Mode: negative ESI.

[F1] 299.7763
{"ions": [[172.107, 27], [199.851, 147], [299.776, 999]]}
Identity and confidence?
Reads as inorganic or metal-containing ion. A better scan would help confirm this. Confidence 0.78. Eluted at 11 s. Energy setting: 21.5.

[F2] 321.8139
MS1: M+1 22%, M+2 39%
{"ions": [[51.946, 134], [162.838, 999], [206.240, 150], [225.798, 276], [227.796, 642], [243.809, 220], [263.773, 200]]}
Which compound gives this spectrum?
Reads as inorganic or metal-containing ion. Confidence 0.80. Eluted at 11 s. Energy setting: 21.5.

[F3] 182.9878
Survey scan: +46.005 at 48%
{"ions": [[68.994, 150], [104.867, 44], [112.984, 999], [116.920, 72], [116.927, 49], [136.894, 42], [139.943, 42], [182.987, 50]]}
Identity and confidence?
Reads as inorganic or metal-containing ion. Confidence 0.80. Eluted at 11 s. Energy setting: 21.5.

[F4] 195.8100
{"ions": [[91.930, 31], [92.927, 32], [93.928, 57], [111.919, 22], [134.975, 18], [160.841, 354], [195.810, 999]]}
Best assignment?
Reads as inorganic or metal-containing ion. Confidence 0.80. Eluted at 10 s. Energy setting: 21.5.

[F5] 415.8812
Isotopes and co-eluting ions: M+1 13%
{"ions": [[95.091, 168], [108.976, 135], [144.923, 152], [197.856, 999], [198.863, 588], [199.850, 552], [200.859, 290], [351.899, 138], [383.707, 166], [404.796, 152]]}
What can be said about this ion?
Reads as inorganic or metal-containing ion. Confidence 0.80. Eluted at 11 s. Energy setting: 21.5.

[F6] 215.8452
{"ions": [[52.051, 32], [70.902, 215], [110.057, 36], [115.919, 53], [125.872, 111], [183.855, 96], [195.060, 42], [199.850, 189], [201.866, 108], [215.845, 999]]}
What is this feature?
Reads as inorganic or metal-containing ion. Confidence 0.80. Eluted at 9 s. Energy setting: 21.5.

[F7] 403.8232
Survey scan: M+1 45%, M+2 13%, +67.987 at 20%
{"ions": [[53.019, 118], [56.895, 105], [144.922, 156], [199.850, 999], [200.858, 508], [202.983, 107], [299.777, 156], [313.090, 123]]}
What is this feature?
Reads as inorganic or metal-containing ion. A better scan would help confirm this. Confidence 0.78. Eluted at 8 s. Energy setting: 21.5.

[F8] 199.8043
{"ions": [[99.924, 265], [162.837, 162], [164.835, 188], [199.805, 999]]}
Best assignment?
Reads as inorganic or metal-containing ion. Confidence 0.80. The spectrum may be mixed. Eluted at 10 s. Energy setting: 21.5.

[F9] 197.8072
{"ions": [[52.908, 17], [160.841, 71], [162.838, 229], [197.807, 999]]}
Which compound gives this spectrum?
Reads as inorganic or metal-containing ion. Confidence 0.80. Eluted at 10 s. Energy setting: 21.5.

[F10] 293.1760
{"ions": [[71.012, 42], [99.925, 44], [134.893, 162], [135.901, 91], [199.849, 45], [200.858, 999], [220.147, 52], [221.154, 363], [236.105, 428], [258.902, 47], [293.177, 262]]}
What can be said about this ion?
Ion C17H25O4-, likely [M-H]- of C17H26O4; structure open. Much of the strong signal is not assigned to this ion. The spectrum may be mixed. Eluted at 9 s. Energy setting: 21.5.

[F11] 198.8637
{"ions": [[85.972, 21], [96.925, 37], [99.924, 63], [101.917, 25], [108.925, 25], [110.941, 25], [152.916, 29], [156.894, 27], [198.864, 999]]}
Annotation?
Reads as inorganic or metal-containing ion. Confidence 0.65. Eluted at 11 s. Energy setting: 21.5.

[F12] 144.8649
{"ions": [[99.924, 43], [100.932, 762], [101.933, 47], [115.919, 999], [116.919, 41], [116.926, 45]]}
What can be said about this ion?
Reads as inorganic or metal-containing ion. Confidence 0.80. The spectrum may be mixed. Eluted at 7 s. Energy setting: 21.5.

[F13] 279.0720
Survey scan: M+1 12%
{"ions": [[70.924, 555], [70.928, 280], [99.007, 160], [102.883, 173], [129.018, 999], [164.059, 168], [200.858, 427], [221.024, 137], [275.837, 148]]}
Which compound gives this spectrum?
Ion formula C10H15O9-; adduct and structure open. A better scan would help confirm this. Much of the strong signal is not assigned to this ion. Eluted at 7 s. Energy setting: 21.5.

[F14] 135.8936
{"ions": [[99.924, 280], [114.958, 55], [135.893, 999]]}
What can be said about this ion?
Reads as inorganic or metal-containing ion. A better scan would help confirm this. Confidence 0.78. Eluted at 11 s. Energy setting: 21.5.

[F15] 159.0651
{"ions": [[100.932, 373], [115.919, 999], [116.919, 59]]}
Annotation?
Reads as inorganic or metal-containing ion. Confidence 0.80. The spectrum may be mixed. Eluted at 8 s. Energy setting: 21.5.

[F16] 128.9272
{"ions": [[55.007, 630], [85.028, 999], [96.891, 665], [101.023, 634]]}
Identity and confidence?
Reads as inorganic or metal-containing ion. A better scan would help confirm this. Confidence 0.78. The spectrum may be mixed. Eluted at 9 s. Energy setting: 21.5.

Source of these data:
Species: Solanum lycopersicum
Mass spectrometer: Thermo Q Exactive Plus Orbitrap
This injection: treatment: hypoxia (48 h waterlogging); strain: Moneymaker; extract: isopropanol/chloroform/methanol lipid extraction; method: C30 reversed phase, negative mode; material: roots
Study: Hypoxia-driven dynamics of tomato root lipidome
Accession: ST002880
